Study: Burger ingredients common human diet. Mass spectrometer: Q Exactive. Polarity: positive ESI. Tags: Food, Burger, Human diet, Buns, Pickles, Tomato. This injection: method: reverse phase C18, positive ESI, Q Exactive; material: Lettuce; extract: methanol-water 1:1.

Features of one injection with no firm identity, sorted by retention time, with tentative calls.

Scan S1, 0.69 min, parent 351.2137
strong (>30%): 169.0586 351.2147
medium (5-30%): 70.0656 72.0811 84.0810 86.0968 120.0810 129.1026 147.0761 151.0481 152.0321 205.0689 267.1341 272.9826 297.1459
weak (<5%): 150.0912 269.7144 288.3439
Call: Small ions: 86.0968 C5H12N+, 72.0811 C4H10N+, 70.0656 C4H8N+.

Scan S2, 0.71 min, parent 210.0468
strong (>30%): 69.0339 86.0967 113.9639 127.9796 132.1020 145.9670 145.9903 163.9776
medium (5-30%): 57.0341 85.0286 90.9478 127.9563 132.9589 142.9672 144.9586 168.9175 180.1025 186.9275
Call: Small ions: 85.0286 C4H5O2+.

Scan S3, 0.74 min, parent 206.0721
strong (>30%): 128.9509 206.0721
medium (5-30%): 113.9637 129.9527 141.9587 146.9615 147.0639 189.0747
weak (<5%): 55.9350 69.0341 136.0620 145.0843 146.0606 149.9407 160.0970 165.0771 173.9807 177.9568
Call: No annotation.

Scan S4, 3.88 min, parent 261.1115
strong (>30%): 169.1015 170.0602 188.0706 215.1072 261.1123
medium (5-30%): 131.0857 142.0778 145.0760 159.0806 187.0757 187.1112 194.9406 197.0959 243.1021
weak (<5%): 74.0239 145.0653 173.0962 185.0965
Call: Main product ions: 243.1021 C15H15O3+, 215.1072 C14H15O2+, 169.1015 C13H13+. Composition C15H17O4+; not identified further.

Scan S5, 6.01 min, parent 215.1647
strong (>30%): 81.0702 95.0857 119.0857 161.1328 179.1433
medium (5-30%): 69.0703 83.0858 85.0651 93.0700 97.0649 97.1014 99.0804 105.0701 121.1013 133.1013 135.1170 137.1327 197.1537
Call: Likely formula C12H22O3 ([M+H]+, ion C12H23O3+).

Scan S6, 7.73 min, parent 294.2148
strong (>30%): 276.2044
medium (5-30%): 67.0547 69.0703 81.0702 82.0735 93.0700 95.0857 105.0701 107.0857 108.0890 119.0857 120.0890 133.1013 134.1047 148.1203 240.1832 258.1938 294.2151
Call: Composition C18H29O3+; not identified further. What was isolated is the M+1 isotope of that ion.

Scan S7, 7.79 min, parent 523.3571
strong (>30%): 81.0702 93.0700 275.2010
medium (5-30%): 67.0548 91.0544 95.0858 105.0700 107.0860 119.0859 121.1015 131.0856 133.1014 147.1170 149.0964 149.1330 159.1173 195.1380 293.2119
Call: Formula candidates: C37H47O2+ 0.42. Small ions: 95.0858 C7H11+, 93.0700 C7H9+, 81.0702 C6H9+.

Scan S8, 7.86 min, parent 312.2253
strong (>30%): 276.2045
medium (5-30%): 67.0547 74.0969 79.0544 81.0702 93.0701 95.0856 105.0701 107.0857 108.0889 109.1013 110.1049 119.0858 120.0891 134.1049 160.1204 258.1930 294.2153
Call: Composition C18H31O4+; not identified further. What was isolated is the M+1 isotope of that ion.

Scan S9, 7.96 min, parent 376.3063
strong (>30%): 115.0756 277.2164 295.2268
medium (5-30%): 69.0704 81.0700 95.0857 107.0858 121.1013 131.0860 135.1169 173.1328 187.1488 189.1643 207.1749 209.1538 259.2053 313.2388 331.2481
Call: Likely formula C20H38O5 ([M+NH4]+, ion C20H42NO5+).

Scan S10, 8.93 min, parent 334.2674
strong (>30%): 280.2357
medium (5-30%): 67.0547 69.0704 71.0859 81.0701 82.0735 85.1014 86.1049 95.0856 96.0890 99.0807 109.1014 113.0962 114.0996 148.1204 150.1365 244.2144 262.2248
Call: Ion formula probably C18H37O5+. What was isolated is the M+1 isotope of that ion.

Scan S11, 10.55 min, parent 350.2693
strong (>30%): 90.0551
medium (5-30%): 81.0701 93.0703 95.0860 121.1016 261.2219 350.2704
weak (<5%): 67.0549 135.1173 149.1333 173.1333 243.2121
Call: Assigned ions: 261.2219 C18H29O+, 135.1173 C10H15+, 95.0860 C7H11+, 93.0703 C7H9+, 90.0551 C3H8NO2+, 81.0701 C6H9+. A weak lead: FA 18:3 amide of alanine, C21H35NO3, [M+H]+.

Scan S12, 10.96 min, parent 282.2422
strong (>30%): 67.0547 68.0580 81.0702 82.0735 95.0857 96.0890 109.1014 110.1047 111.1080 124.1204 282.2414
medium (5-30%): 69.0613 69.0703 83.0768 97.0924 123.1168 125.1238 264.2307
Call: Neutral losses: H2O to 264.2307. Small ions: 95.0857 C7H11+, 81.0702 C6H9+, 67.0547 C5H7+.

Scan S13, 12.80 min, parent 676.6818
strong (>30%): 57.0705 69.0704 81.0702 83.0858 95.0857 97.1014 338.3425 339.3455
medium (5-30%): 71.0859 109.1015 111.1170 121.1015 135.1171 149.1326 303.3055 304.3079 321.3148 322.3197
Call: Composition C44H87N2O2+; not identified further. What was isolated is the M+1 isotope of that ion.
